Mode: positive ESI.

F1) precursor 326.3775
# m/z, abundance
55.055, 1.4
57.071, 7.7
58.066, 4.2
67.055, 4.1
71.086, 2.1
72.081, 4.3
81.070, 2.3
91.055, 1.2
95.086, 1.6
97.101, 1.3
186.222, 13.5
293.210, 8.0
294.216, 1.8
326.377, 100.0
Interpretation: Fragment formulas: 186.222 C12H28N+, 72.081 C4H10N+, 71.086 C5H11+, 58.066 C3H8N+, 57.071 C4H9+, 55.055 C4H7+. Likely Didecyl-dimethylammonium, CCCCCCCCCC[N+](C)(C)CCCCCCCCCC or a close isomer (C22H48N, [M]+). Likely class: Organonitrogen compounds. RT 244 s.
Ranked candidates for C22H48N [M]+: 0.90 Didecyl-dimethylammonium, CCCCCCCCCC[N+](C)(C)CCCCCCCCCC | 0.10 something else

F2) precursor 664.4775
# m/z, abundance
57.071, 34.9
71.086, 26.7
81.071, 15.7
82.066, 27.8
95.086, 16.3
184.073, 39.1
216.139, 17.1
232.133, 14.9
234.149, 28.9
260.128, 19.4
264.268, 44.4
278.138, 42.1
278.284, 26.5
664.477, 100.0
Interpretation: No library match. No formula scored well. Fragments with one fitting formula: 95.086 C7H11+, 82.066 C5H8N+, 81.071 C6H9+, 71.086 C5H11+, 57.071 C4H9+. RT 244 s.

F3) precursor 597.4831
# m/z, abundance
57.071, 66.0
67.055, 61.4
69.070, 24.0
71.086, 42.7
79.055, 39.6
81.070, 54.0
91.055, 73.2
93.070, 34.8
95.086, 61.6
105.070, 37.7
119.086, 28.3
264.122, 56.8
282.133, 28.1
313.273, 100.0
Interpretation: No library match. No formula scored well. Fragments with one fitting formula: 95.086 C7H11+, 91.055 C7H7+, 81.070 C6H9+, 67.055 C5H7+, 57.071 C4H9+. Often a marker: 91.055 (benzyl or tropylium); isomers are possible. RT 234 s.

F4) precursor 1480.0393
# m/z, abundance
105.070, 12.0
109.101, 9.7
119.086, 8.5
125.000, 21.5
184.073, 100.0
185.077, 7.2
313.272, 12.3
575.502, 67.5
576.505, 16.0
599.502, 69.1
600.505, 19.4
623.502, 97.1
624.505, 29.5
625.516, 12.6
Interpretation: Composition C82H149N2O16P2+; not identified further. This ion alone may not settle the call. Some main peaks are unassigned, so the spectrum may be mixed. RT 232 s.

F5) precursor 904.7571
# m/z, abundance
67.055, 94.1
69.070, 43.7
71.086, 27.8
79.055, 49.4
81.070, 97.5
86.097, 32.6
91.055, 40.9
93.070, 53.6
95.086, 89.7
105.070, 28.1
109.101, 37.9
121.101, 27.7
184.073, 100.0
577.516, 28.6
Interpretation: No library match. No formula scored well. Fragments with one fitting formula: 95.086 C7H11+, 93.070 C7H9+, 81.070 C6H9+, 79.055 C6H7+, 67.055 C5H7+. RT 235 s.

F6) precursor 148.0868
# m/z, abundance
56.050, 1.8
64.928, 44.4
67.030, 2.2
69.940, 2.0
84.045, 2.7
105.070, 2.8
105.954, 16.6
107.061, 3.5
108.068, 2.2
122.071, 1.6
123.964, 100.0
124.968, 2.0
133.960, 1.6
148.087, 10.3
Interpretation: Ion formula probably C8H10N3+. Possibly formed in the source. Some main peaks are unassigned, so the spectrum may be mixed. RT 243 s.

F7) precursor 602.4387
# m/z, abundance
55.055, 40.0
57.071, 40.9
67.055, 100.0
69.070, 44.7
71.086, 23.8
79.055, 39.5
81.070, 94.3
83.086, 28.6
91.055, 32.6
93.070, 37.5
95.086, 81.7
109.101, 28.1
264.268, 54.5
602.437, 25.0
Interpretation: Ion formula probably C34H61NNaO6+. This ion alone may not settle the call. RT 235 s.

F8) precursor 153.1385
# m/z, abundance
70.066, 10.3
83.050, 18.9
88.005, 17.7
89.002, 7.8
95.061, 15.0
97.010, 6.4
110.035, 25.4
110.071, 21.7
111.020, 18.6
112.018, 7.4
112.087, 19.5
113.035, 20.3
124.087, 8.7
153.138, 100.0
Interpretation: Ion formula probably C9H17N2+. A better scan would help confirm this. RT 235 s.

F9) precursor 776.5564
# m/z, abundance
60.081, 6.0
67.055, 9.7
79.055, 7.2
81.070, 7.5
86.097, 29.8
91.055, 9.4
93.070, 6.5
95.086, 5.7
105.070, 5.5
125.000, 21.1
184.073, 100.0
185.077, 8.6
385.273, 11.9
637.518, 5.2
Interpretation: Fragments: 184.073 C5H15NO4P+, 125.000 C2H6O4P+, 86.097 C5H12N+. Ion formula probably C45H79NO7P+. Likely class: Glycerophospholipids. RT 239 s.

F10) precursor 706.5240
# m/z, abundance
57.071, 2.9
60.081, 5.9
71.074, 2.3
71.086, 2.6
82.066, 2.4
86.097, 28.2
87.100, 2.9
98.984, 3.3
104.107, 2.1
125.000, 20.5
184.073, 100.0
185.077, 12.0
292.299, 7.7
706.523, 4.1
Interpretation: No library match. No formula scored well. Fragments with one fitting formula: 86.097 C5H12N+, 60.081 C3H10N+. RT 243 s.

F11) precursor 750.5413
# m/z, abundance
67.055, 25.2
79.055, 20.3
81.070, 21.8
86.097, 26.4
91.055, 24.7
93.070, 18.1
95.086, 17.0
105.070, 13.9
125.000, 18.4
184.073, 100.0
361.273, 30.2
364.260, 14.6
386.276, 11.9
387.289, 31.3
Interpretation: Ion formula probably C43H77NO7P+. A better scan would help confirm this. RT 243 s.

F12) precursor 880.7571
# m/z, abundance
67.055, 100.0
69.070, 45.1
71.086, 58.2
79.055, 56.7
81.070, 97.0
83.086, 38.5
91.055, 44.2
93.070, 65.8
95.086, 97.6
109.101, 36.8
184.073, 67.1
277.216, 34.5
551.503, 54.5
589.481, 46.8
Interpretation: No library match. No formula scored well. Fragments with one fitting formula: 95.086 C7H11+, 93.070 C7H9+, 81.070 C6H9+, 71.086 C5H11+, 67.055 C5H7+. RT 241 s.

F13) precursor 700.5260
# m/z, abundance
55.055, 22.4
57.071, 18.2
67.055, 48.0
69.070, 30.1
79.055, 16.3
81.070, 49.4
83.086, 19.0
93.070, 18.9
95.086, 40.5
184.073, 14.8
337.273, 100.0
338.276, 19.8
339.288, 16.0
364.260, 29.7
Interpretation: Peaks explained: 95.086 C7H11+, 81.070 C6H9+, 69.070 C5H9+, 67.055 C5H7+. Composition C39H75NO7P+; not identified further. Likely class: Glycerophospholipids. RT 238 s.

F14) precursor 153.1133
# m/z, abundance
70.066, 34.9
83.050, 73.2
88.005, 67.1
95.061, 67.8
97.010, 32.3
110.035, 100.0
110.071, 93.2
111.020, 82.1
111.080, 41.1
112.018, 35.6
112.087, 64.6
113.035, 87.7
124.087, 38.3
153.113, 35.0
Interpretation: Fragments: 110.071 C5H8N3+, 95.061 C5H7N2+. Composition C7H13N4+; not identified further. RT 237 s.

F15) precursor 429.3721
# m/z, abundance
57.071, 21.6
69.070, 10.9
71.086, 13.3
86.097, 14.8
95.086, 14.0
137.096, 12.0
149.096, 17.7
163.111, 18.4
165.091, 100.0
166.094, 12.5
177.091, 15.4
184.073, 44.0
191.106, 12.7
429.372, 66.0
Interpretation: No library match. No formula scored well. Fragments with one fitting formula: 149.096 C10H13O+, 95.086 C7H11+, 86.097 C5H12N+, 71.086 C5H11+, 57.071 C4H9+. RT 233 s.

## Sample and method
MS platform: Q Exactive Plus
Study design: Mice infected with Trypanosoma cruzi were treated with carnitine, benznidazole or vehicle, and compared with uninfected mice. Liver and oesophagus metabolomes were profiled at day 17 after infection to test how carnitine supplementation alters infection-induced metabolic changes.
Method: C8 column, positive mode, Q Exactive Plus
Run type: blank
Study: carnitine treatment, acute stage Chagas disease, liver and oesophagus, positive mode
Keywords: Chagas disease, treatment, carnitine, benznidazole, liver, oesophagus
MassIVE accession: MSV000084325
